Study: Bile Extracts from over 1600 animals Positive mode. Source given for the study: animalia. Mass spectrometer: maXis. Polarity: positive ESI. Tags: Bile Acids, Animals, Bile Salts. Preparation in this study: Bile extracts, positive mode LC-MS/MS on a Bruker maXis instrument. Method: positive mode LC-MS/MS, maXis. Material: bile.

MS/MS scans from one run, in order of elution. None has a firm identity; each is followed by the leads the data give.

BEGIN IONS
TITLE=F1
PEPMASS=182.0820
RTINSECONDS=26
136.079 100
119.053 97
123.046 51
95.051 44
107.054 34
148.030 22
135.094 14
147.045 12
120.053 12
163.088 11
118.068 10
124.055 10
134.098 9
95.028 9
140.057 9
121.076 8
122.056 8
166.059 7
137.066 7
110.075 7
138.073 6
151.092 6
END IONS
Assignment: The ion is C9H12NO3+. A better scan would help confirm this. Much of the strong signal is not assigned to this ion.

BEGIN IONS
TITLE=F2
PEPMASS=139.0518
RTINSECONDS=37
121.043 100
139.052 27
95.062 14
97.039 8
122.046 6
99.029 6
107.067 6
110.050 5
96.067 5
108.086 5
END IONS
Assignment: Mass differences fit H2O to 121.043, CO2 to 95.062. Ranked ion formulas (unconfirmed): C4H12O3P+ 0.77. If right, neutral C4H11O3P, [M+H]+.

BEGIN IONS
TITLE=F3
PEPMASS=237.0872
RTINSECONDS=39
146.061 100 C9H8NO+ (loss of C2H5NO3)
120.083 49 C8H10N+
132.083 47 C9H10N+
110.074 26
147.066 19
235.111 17
193.144 16
103.058 15
130.068 13
178.089 12 C10H12NO2+ (loss of CHNO2)
210.109 11
95.067 10
148.064 9
164.118 9
118.066 8 C8H8N+
128.052 8
165.078 8
166.063 7
132.044 7 C8H6NO+
162.101 7
192.105 6
194.135 6
END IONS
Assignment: Tentative composition C11H13N2O4+.

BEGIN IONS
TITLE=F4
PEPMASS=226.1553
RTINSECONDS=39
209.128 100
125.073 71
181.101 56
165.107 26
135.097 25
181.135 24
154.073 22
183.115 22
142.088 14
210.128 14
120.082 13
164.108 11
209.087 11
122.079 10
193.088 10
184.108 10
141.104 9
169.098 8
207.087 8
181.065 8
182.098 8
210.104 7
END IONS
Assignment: Mass differences fit CH3NO to 181.135. Low-mass fragments fit 125.073 C6H9N2O+.

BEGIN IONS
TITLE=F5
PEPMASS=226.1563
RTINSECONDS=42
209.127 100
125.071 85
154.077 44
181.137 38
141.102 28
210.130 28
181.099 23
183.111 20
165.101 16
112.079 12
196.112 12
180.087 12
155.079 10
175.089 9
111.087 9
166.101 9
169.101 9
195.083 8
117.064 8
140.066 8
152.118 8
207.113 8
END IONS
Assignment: Mass differences fit CH3NO to 181.137, C2H7N to 181.099.

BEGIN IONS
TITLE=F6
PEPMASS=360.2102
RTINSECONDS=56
132.102 100 C6H14NO2+
183.112 56 C9H15N2O2+
229.125 33 C15H17O2+
211.102 19
231.176 15
184.111 12
118.089 12
169.089 11
212.084 11
114.058 10
185.113 10
166.081 10 C4H12N3O4+
315.181 9
183.078 9 C8H11N2O3+
138.092 9 C8H12NO+
230.097 9
358.160 8
150.062 8
181.100 8 C14H13+
187.103 8
133.107 8
152.070 8 C8H10NO2+
END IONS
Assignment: Tentative composition C16H30N3O6+. A better scan would help confirm this.
Possible structures for C16H29N3O6 [M+H]+ (probability): Ile-Val-Glu, CCC(C)C(N)C(=O)NC(C(=O)NC(CCC(=O)O)C(=O)O)C(C)C 9% | Leu-Val-Glu, CC(C)CC(N)C(=O)NC(C(=O)NC(CCC(=O)O)C(=O)O)C(C)C 7% | not listed 84%

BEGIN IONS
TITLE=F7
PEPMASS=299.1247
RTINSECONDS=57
120.082 100 C8H10N+
235.108 36 C12H15N2O3+ (loss of CH2O2 + H2O)
253.118 30 C12H17N2O4+ (loss of CH2O2)
190.085 27
166.090 22
183.114 20 C9H15N2O2+
148.076 13 C9H10NO+
166.051 13 C8H8NO3+
110.073 13
236.114 12
217.101 11
208.098 11 C11H14NO3+ (loss of C2H5NO3)
254.120 10
149.062 10 C9H9O2+
237.128 10
194.086 9
138.087 8
132.109 8
191.087 8
254.161 7
151.085 6
152.068 6
END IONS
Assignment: Tentative composition C13H19N2O6+. Another ion of the same compound would help confirm this.

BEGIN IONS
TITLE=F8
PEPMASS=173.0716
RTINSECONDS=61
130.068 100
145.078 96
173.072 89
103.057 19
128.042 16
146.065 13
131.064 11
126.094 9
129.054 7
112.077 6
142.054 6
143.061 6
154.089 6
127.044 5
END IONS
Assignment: Mass differences fit CO to 145.078, HNCO to 130.068.

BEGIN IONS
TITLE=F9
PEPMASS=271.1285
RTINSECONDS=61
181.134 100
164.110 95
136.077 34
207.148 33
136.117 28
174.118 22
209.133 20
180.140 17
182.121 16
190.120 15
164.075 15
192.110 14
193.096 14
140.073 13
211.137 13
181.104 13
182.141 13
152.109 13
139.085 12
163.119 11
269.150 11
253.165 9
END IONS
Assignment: Low-mass fragments fit 152.109 C9H14NO+. Ranked ion formulas (unconfirmed): C12H19N2O5+ 0.26.

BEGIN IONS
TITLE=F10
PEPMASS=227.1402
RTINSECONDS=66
209.129 100 C11H17N2O2+ (loss of H2O)
181.133 70 C10H17N2O+ (loss of CH2O2)
164.108 28 C10H14NO+ (loss of CH5NO2)
125.073 18 C6H9N2O+
154.074 18
136.076 13 C8H10NO+ (loss of C3H9NO2)
113.112 13
163.126 13
210.119 12
210.137 11
182.118 11 C10H16NO2+ (loss of CH3NO)
152.106 10
165.104 10 C9H13N2O+ (loss of C2H6O2)
164.080 9
183.152 9
136.113 9 C9H14N+ (loss of C2H5NO3)
180.073 8
211.145 7
135.092 7 C8H11N2+ (loss of C3H8O3)
141.093 7 C8H13O2+ (loss of C3H6N2O)
211.113 7
180.106 7
END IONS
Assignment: Tentative composition C11H19N2O3+.

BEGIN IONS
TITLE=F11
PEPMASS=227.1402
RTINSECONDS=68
209.130 100 C11H17N2O2+ (loss of H2O)
181.135 70 C10H17N2O+ (loss of CH2O2)
164.107 40 C10H14NO+ (loss of CH5NO2)
125.075 29
210.125 20
152.107 16 C9H14NO+ (loss of C2H5NO2)
154.077 16
182.131 16
180.101 15 C10H14NO2+ (loss of CH5NO)
165.109 12
116.072 12 C5H10NO2+
136.113 12 C9H14N+ (loss of C2H5NO3)
164.067 11
135.082 10 C9H11O+ (loss of C2H8N2O2)
209.089 9
141.105 9
112.065 8
120.076 8
113.107 7 C6H13N2+
183.107 7
179.120 7 C10H15N2O+ (loss of CH4O2)
184.098 7 C9H14NO3+ (loss of C2H5N)
END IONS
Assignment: Tentative composition C11H19N2O3+.

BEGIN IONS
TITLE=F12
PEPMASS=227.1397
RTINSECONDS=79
181.136 100 C10H17N2O+ (loss of CH2O2)
209.128 74 C11H17N2O2+ (loss of H2O)
164.109 67 C10H14NO+ (loss of CH5NO2)
183.115 24 C9H15N2O2+ (loss of C2H4O)
182.136 22
191.120 21 C11H15N2O+ (loss of 2 H2O)
165.107 17
210.116 15 C11H16NO3+ (loss of NH3)
164.074 15
136.076 14 C8H10NO+ (loss of C3H9NO2)
152.111 12
122.062 11
181.100 10
136.113 10 C9H14N+ (loss of C2H5NO3)
141.103 9 C7H13N2O+ (loss of C4H6O2)
137.112 8
180.104 8 C10H14NO2+ (loss of CH5NO)
163.126 7
140.074 7
125.068 7
211.144 6
154.073 6
END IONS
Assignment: Tentative composition C11H19N2O3+.

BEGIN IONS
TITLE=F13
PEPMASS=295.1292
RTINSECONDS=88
120.082 100 C8H10N+
136.080 30
186.095 19
166.086 17 C9H12NO2+
103.058 14
165.056 10 C9H9O3+
130.047 9
202.090 9
121.084 8
197.131 8 C10H17N2O2+ (loss of C4H2O3)
123.045 7 C7H7O2+
108.050 7
119.052 7
131.030 6
246.080 6
232.092 6
251.115 6
197.096 6
124.101 6
134.065 6
149.057 6 C4H9N2O4+
157.073 6
END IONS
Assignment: Likely formula C14H18N2O5 ([M+H]+, ion C14H19N2O5+). Likely class: Carboxylic acids and derivatives.
Possible structures for C14H18N2O5 [M+H]+ (probability): Glutamylphenylalanine, NC(CCC(=O)NC(Cc1ccccc1)C(=O)O)C(=O)O 38% | COC(=O)NCCC(=O)NC(Cc1ccccc1)C(=O)O 3% | not listed 59%

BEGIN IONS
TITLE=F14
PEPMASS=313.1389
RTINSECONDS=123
204.102 100 C12H14NO2+
222.111 64
249.124 58 C13H17N2O3+ (loss of CH2O2 + H2O)
267.131 41
162.093 31 C10H12NO+
176.107 23 C11H14NO+
250.111 13 C13H16NO4+ (loss of CH5NO2)
223.115 12
214.079 12
166.056 11
205.103 11
251.128 10
197.131 10 C10H17N2O2+
183.059 10
268.142 9
232.097 9 C13H14NO3+ (loss of CH7NO3)
188.108 8 C12H14NO+
196.067 8
313.136 7
269.142 7
180.098 6
189.103 6 C11H13N2O+
END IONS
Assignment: Likely formula C14H20N2O6 ([M+H]+, ion C14H21N2O6+). Likely class: Carboxylic acids and derivatives.

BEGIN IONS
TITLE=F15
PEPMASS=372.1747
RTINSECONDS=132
197.131 100
130.050 46 C5H8NO3+
102.059 27
148.061 24 C5H10NO4+
116.070 17 C5H10NO2+
198.134 16
171.149 16 C9H19N2O+
120.082 15 C8H10N+
227.144 15
128.075 15
148.024 14 C4H6NO5+
313.148 14
215.096 13
228.084 12 C5H14N3O7+
166.089 12
147.115 12 C6H15N2O2+
196.055 12 C4H10N3O6+
141.067 12 C6H9N2O2+
112.087 11 C5H10N3+
213.131 10
313.175 10 C15H25N2O5+ (loss of CHNO2)
209.135 10
END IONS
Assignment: Tentative composition C16H26N3O7+. A better scan would help confirm this.

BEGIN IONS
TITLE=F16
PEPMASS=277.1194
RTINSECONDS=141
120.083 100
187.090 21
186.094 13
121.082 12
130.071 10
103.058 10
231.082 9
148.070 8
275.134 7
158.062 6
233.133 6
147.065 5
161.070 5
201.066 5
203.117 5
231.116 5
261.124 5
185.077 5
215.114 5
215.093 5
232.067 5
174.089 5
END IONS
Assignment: The ion is C14H17N2O4+. A better scan would help confirm this. Much of the strong signal is not assigned to this ion.

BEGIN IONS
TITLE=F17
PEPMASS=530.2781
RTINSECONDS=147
244.164 100 C11H22N3O3+
316.150 46
199.108 31 C9H15N2O3+
225.129 26 C16H17O+
187.146 26 C9H19N2O2+
227.102 24 C10H15N2O4+
147.111 23
129.107 19
219.097 17 C8H15N2O5+
197.129 17 C10H17N2O2+
201.090 15
217.120 14 C9H17N2O4+
486.304 12
243.132 11
181.101 11 C14H13+
226.159 11 C16H20N+
130.087 10 C6H12NO2+
187.113 8 C13H15O+
287.095 8
199.074 8
185.097 7 C13H13O+
227.139 7 C11H19N2O3+
END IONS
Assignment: Likely formula C23H39N5O9 ([M+H]+, ion C23H40N5O9+). A better scan would help confirm this.

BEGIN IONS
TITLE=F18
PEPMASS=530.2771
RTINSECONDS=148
244.165 100 C11H22N3O3+
316.151 52 C13H22N3O6+
227.101 40
199.110 37
147.113 28 C6H15N2O2+
187.144 27 C9H19N2O2+
129.103 24 C6H13N2O+
226.155 23 C11H20N3O2+
217.116 19
197.130 19 C10H17N2O2+
130.089 18
225.121 18 C6H17N4O5+
201.088 17 C8H13N2O4+
245.165 15 C15H21N2O+
263.105 15
181.103 14 C14H13+
219.097 14
245.095 13
486.286 12
468.280 12 C22H38N5O6+ (loss of CH2O3)
227.143 11 C16H19O+
243.134 9
END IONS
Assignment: Tentative composition C23H40N5O9+. A better scan would help confirm this.

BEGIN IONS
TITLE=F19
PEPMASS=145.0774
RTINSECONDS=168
145.077 100 C9H9N2+ precursor
128.051 74 C9H6N+ (loss of NH3)
129.053 18
117.059 7
119.052 6
104.052 3
118.065 3
101.042 3
118.030 2
END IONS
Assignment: [M+H]+ of C9H8N2; best candidate, uncertain: 4-Aminoquinoline, Nc1ccnc2ccccc12. Likely class: Quinolines and derivatives.
Possible structures for C9H8N2 [M+H]+ (probability): 4-Aminoquinoline, Nc1ccnc2ccccc12 57% | 2-aminoquinoline, Nc1ccc2ccccc2n1 15% | not listed 28%

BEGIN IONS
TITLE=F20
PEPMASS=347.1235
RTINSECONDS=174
241.097 100 C14H13N2O2+
226.090 88
287.100 61
301.114 56
138.054 39 C7H8NO2+
198.094 39 C13H12NO+
283.104 35
227.084 30 C13H11N2O2+
269.087 30
242.103 29 C11H16NO5+
255.111 29
259.109 29 C14H15N2O3+ (loss of C3H4O3)
182.084 28 C9H12NO3+
260.112 27
256.095 26
164.072 25 C9H10NO2+
213.101 22 C13H13N2O+
268.096 22 C16H14NO3+ (loss of CH5NO3)
166.049 22 C8H8NO3+
212.102 21
284.108 21
214.076 18
END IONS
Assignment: Likely formula C17H18N2O6 ([M+H]+, ion C17H19N2O6+). A better scan would help confirm this.

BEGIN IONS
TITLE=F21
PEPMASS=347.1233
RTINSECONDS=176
241.097 100 C14H13N2O2+
226.088 71 C14H12NO2+
287.102 61 C15H15N2O4+ (loss of C2H4O2)
301.119 48 C16H17N2O4+ (loss of CH2O2)
198.092 44 C13H12NO+
242.104 42 C11H16NO5+
347.124 38 C17H19N2O6+ precursor
182.081 31 C9H12NO3+
283.109 29 C16H15N2O3+ (loss of CH2O2 + H2O)
166.052 26 C8H8NO3+
227.086 26
259.106 26
268.099 25 C16H14NO3+ (loss of CH5NO3)
138.056 24 C7H8NO2+
319.125 22
269.091 21 C15H13N2O3+ (loss of C2H6O3)
255.110 20
164.074 20
214.086 19 C13H12NO2+
240.100 18
213.103 18 C13H13N2O+
256.100 18 C15H14NO3+ (loss of C2H5NO3)
END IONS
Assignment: Tentative composition C17H19N2O6+.

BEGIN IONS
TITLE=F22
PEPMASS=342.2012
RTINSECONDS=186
197.130 100 C10H17N2O2+
183.114 14 C9H15N2O2+
327.075 13
185.077 12
213.067 11
116.074 11
118.085 8 C5H12NO2+
198.130 8 C14H16N+
138.092 7 C8H12NO+
185.130 7 C9H17N2O2+
297.154 6
164.077 6
112.117 6
126.024 6
183.084 6
110.103 6
141.069 5 C11H9+
211.140 5
136.081 5
197.080 5
213.125 5 C10H17N2O3+
278.123 5
END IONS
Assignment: Tentative composition C16H28N3O5+. Another ion of the same compound would help confirm this.
